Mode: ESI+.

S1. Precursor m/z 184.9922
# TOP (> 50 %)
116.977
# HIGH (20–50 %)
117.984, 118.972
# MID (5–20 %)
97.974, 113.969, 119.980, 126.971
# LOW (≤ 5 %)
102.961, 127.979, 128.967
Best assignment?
Reads as inorganic or metal-containing ion. (p = 0.80). RT = 12.4 min

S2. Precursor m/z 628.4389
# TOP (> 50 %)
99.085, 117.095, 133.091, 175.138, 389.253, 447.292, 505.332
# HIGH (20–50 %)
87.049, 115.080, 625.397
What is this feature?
Reads as siloxane background ion. A better scan would help confirm this. (p = 0.93). RT = 9.1 min

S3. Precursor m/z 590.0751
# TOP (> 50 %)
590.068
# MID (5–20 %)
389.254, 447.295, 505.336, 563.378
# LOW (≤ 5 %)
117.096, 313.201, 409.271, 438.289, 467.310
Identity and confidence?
Reads as inorganic or metal-containing ion. A better scan would help confirm this. (p = 0.61). RT = 10.2 min

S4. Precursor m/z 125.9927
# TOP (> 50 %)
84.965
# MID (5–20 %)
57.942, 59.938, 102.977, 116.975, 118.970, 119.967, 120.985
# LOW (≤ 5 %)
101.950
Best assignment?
Reads as inorganic or metal-containing ion. (p = 0.80). RT = 12.4 min

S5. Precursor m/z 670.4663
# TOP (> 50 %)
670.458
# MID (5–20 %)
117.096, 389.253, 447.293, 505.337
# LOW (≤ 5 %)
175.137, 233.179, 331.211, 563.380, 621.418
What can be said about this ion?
Unknown. RT = 8.9 min

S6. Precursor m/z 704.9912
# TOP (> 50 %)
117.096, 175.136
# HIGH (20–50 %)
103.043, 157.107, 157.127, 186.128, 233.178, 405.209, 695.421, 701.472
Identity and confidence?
Candidate ion formulas, none certain: C19H22BrF3KN4O14+ (46% of fragment height). RT = 8.2 min

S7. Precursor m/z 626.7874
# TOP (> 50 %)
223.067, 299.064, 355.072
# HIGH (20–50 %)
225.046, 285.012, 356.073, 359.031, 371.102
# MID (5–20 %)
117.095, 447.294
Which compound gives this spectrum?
Reads as siloxane background ion. (p = 0.95). RT = 9.1 min

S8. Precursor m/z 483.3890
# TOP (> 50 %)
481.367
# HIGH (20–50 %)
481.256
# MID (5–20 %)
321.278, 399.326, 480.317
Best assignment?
Candidate ion formulas, none certain: C32H51O3+ (58% of fragment height). RT = 8.2 min

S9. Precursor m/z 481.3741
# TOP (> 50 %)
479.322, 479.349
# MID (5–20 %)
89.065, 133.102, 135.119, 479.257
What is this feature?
Reads as siloxane background ion. A better scan would help confirm this. (p = 0.90). RT = 8.1 min

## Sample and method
Organism: Mus musculus
Instrument: impact
This injection: infection phase: post; health: Chagas disease (infected); extract: 50% methanol; time: day 17 post-infection; treatment: Trypanosoma cruzi infection (CL+Luc); latitude and longitude as deposited: 32.84 N, 117.26 W; method: LC-MS C18 positive ESI, maXis Impact; material: feces
